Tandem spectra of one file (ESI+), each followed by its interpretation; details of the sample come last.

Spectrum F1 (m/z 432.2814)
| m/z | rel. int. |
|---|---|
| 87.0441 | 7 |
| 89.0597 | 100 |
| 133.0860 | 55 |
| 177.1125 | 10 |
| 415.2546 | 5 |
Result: Likely Nonaethylene glycol, OCCOCCOCCOCCOCCOCCOCCOCCOCCO (C18H38O10, [M+NH4]+). Likely class: Organooxygen compounds. Confidence 0.88. It comes off at 3.5 min.
Candidates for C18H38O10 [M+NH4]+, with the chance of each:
Nonaethylene glycol, OCCOCCOCCOCCOCCOCCOCCOCCOCCO, p=0.88
other, p=0.12
Peaks:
415.2546: C18H39O10+ (NH3 lost)
177.1125: C8H17O4+
89.0597: C4H9O2+
87.0441: C4H7O2+

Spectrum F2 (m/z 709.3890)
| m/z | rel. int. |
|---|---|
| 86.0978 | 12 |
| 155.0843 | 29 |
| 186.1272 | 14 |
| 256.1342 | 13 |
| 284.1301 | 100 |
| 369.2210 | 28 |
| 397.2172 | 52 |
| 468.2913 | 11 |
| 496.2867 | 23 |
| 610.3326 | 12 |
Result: Ion C32H53N8O10+, likely [M+H]+ of C32H52N8O10; structure open. Likely class: Carboxylic acids and derivatives. A better scan would help confirm this. Confidence 0.86. It comes off at 3.6 min.
Peaks:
284.1301: C20H16N2+•
256.1342: C16H18NO2+
186.1272: C13H16N+

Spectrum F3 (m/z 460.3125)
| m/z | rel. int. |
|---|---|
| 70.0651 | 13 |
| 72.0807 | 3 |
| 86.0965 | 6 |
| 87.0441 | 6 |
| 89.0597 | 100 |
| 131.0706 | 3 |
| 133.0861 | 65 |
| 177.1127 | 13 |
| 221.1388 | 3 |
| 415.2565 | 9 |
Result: Ion C20H46NO10+, likely [M+NH4]+ of C20H42O10; structure open. Likely class: Organooxygen compounds. Confidence 0.81. It comes off at 3.6 min.
Candidates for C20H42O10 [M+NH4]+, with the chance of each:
PEG-10EO, CCOCCOCCOCCOCCOCCOCCOCCOCCOCCO, p=0.30
OCCOCCOCCOCCOCCCCOCCOCCOCCOCCO, p=0.28
other, p=0.42
Peaks:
177.1127: C8H17O4+
89.0597: C4H9O2+
87.0441: C4H7O2+

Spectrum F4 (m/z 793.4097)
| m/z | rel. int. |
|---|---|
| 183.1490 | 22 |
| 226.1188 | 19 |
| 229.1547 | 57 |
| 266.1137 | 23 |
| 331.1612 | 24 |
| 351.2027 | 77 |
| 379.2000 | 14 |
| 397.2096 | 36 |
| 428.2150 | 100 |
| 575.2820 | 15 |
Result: Ion formula probably C36H57N8O12+. A better scan would help confirm this. Confidence 0.90. It comes off at 3.6 min.
Candidates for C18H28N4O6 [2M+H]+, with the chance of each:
CCC(C)C(NC(=O)C1CCCN1C(=O)CNC(=O)C1CCC(=O)N1)C(=O)O (in silico), p=0.16
CC(C)CC(NC(=O)C1CCCN1C(=O)CNC(=O)C1CCC(=O)N1)C(=O)O (in silico), p=0.03
other, p=0.81
Peaks:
428.2150: C18H30N5O7+
379.2000: C19H23N8O+
266.1137: C12H16N3O4+
229.1547: C11H21N2O3+
226.1188: C10H16N3O3+
183.1490: C10H19N2O+

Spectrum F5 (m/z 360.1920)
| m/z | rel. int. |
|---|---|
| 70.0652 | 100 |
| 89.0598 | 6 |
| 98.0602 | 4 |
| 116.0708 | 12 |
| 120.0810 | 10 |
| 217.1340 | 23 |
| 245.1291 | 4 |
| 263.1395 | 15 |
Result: [M+H]+ of C19H25N3O4; probably Pro-Pro-Phe, O=C(O)C(Cc1ccccc1)NC(=O)C1CCCN1C(=O)C1CCCN1 or a near isomer. Likely class: Polypeptides. Confidence 0.72. It comes off at 3.5 min.
Candidates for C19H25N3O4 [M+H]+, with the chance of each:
Pro-Pro-Phe, O=C(O)C(Cc1ccccc1)NC(=O)C1CCCN1C(=O)C1CCCN1, p=0.72
other, p=0.28
Peaks:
263.1395: C14H19N2O3+ (C5H7NO lost)
217.1340: C13H17N2O+ (C6H9NO3 lost)
120.0810: C8H10N+
116.0708: C5H10NO2+
98.0602: C5H8NO+
70.0652: C4H8N+

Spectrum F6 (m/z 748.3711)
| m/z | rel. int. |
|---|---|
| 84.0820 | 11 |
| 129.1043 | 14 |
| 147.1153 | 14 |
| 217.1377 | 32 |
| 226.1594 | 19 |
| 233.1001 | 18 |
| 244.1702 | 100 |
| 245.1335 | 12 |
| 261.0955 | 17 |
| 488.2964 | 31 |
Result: [M+H]+ of C35H53N7O9S; probably CSCCC(NC(=O)C(N)CCC(=O)O)C(=O)N1CCCC1C(=O)NC(Cc1ccccc1)C(=O)N1CCCC1C(=O)NC(CCCCN)C(=O)O or a near isomer. Likely class: Polypeptides. Confidence 0.74. It comes off at 3.5 min.
Candidates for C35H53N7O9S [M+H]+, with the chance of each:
CSCCC(NC(=O)C(N)CCC(=O)O)C(=O)N1CCCC1C(=O)NC(Cc1ccccc1)C(=O)N1CCCC1C(=O)NC(CCCCN)C(=O)O, p=0.74
other, p=0.26
Peaks:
245.1335: C19H17+
244.1702: C16H22NO+
226.1594: C16H20N+
217.1377: C10H21N2OS+

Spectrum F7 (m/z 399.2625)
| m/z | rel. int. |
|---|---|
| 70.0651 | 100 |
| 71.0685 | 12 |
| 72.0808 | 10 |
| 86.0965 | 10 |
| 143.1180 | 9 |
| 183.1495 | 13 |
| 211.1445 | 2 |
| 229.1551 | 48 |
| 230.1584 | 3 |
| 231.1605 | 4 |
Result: Tentatively CCC(C)C(NC(=O)C1CCCN1C(=O)C(NC(=O)C(C)N)C(C)C)C(=O)O or a related isomer (C19H34N4O5, [M+H]+). Confidence 0.52. It comes off at 3.6 min.
Candidates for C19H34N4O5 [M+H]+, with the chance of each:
CCC(C)C(NC(=O)C1CCCN1C(=O)C(NC(=O)C(C)N)C(C)C)C(=O)O, p=0.36
CC(C)CC(NC(=O)C1CCCN1C(=O)C(NC(=O)C(C)N)C(C)C)C(=O)O (in silico), p=0.03
other, p=0.61
Peaks:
229.1551: C11H21N2O3+ (C8H14N2O2 lost)
183.1495: C10H19N2O+
143.1180: C7H15N2O+
86.0965: C5H12N+
72.0808: C4H10N+
70.0651: C4H8N+

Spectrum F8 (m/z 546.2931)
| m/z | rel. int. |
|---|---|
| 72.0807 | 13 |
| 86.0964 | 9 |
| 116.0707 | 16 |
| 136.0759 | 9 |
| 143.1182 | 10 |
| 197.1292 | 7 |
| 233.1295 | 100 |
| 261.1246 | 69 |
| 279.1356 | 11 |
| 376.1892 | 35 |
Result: Tentatively CC(N)C(=O)NC(C(=O)N1CCCC1C(=O)NC(Cc1ccc(O)cc1)C(=O)N1CCCC1C(=O)O)C(C)C or a related isomer (C27H39N5O7, [M+H]+). Likely class: Polypeptides. Confidence 0.61. It comes off at 3.5 min.
Candidates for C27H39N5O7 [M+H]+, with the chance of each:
CC(N)C(=O)NC(C(=O)N1CCCC1C(=O)NC(Cc1ccc(O)cc1)C(=O)N1CCCC1C(=O)O)C(C)C, p=0.61
other, p=0.39
Peaks:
376.1892: C21H28O6+•
233.1295: C13H17N2O2+
197.1292: C10H17N2O2+
143.1182: C7H15N2O+
136.0759: C8H10NO+
116.0707: C5H10NO2+
86.0964: C5H12N+
72.0807: C4H10N+

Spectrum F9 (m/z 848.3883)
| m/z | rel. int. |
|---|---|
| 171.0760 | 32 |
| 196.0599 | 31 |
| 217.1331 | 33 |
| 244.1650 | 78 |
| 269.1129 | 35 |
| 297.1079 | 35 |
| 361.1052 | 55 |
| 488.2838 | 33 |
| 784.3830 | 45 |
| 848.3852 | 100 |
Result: By mass alone: 171.0760 C7H11N2O3+. It comes off at 3.5 min.

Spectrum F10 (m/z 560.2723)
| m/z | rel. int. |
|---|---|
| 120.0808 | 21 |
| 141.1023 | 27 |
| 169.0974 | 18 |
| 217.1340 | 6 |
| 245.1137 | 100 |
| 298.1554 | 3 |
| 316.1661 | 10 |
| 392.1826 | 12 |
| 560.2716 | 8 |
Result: [M+H]+ of C27H37N5O8; probably CC(N)C(=O)N1CCCC1C(=O)NC(Cc1ccccc1)C(=O)N1CCCC1C(=O)NC(CCC(=O)O)C(=O)O or a near isomer. Likely class: Polypeptides. Confidence 0.77. It comes off at 3.5 min.
Candidates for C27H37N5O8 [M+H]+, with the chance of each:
CC(N)C(=O)N1CCCC1C(=O)NC(Cc1ccccc1)C(=O)N1CCCC1C(=O)NC(CCC(=O)O)C(=O)O, p=0.77
other, p=0.23
Peaks:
560.2716: C27H38N5O8+ precursor
392.1826: C19H26N3O6+ (C8H12N2O2 lost)
316.1661: C17H22N3O3+
245.1137: C10H17N2O5+
217.1340: C13H17N2O+
169.0974: C8H13N2O2+
141.1023: C7H13N2O+
120.0808: C8H10N+

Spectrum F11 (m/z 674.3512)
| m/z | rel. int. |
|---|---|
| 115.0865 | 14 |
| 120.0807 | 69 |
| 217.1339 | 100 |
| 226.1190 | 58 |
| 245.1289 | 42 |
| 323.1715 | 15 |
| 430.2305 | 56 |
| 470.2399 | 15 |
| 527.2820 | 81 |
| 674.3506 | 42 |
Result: [M+H]+ of C32H47N7O9; probably CC(C)C(NC(=O)C(CO)NC(=O)C(CCC(N)=O)NC(=O)C1CCCN1C(=O)C1CCCN1C(=O)C(N)Cc1ccccc1)C(=O)O or a near isomer. Likely class: Polypeptides. Confidence 0.75. It comes off at 3.6 min.
Candidates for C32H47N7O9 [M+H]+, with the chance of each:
CC(C)C(NC(=O)C(CO)NC(=O)C(CCC(N)=O)NC(=O)C1CCCN1C(=O)C1CCCN1C(=O)C(N)Cc1ccccc1)C(=O)O, p=0.75
other, p=0.25
Peaks:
674.3506: C32H48N7O9+ precursor
527.2820: C23H39N6O8+ (C9H9NO lost)
430.2305: C18H32N5O7+
245.1289: C14H17N2O2+
226.1190: C10H16N3O3+
217.1339: C13H17N2O+
120.0807: C8H10N+
115.0865: C5H11N2O+

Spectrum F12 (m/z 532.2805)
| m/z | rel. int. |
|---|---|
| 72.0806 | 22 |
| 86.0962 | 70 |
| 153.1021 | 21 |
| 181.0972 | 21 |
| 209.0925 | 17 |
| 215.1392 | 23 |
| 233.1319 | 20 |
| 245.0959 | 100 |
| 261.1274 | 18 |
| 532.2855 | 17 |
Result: By mass alone: 153.1021 C8H13N2O+, 86.0962 C5H12N+, 72.0806 C4H10N+. It comes off at 3.5 min.

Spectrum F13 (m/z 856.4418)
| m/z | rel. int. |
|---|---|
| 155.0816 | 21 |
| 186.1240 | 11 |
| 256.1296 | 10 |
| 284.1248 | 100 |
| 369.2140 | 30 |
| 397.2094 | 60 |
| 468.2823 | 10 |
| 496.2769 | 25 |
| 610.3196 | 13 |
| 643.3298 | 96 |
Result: Ion C37H62N9O14+, likely [M+H]+ of C37H61N9O14; structure open. Likely class: Carboxylic acids and derivatives. Confidence 0.82. It comes off at 3.6 min.
Candidates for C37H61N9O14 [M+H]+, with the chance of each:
CCC(C)C(NC(=O)C(CCC(=O)O)NC(=O)CNC(=O)C1CCCN1C(=O)C(NC(=O)C(N)CC(N)=O)C(C)C)C(=O)NC(C(=O)NC(CCC(=O)O)C(=O)O)C(C)C (in silico), p=0.07
CC(C)CC(NC(=O)C(CCC(=O)O)NC(=O)CNC(=O)C1CCCN1C(=O)C(NC(=O)C(N)CC(N)=O)C(C)C)C(=O)NC(C(=O)NC(CCC(=O)O)C(=O)O)C(C)C (in silico), p=0.04
other, p=0.89
Peaks:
643.3298: C28H47N6O11+
186.1240: C8H16N3O2+
155.0816: C7H11N2O2+

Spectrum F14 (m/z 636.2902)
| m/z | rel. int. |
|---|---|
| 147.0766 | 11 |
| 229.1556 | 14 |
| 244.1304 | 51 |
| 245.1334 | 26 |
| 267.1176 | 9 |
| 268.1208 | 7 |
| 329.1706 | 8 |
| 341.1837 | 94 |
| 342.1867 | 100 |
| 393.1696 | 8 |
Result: Ion formula probably C29H43N6O8S+. The selected precursor is its M+1 isotope peak. Confidence 0.61. It comes off at 3.5 min.

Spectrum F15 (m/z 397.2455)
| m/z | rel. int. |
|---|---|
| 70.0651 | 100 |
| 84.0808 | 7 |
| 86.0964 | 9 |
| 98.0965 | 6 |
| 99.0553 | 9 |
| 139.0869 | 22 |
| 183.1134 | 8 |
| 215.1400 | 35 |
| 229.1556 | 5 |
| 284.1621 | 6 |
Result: Ion C19H33N4O5+, likely [M+H]+ of C19H32N4O5; structure open. Confidence 0.80. It comes off at 3.5 min.
Peaks:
229.1556: C11H21N2O3+ (C8H12N2O2 lost)
215.1400: C10H19N2O3+ (C9H14N2O2 lost)
183.1134: C9H15N2O2+
139.0869: C7H11N2O+
99.0553: C4H7N2O+
98.0965: C6H12N+
86.0964: C5H12N+
84.0808: C5H10N+
70.0651: C4H8N+

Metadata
Organism: Escherichia coli
Acquired on: Orbitrap ID-X
Medium: M20
Method: Orbitrap ID-X LC-MS/MS
Extract: XAD resin
Data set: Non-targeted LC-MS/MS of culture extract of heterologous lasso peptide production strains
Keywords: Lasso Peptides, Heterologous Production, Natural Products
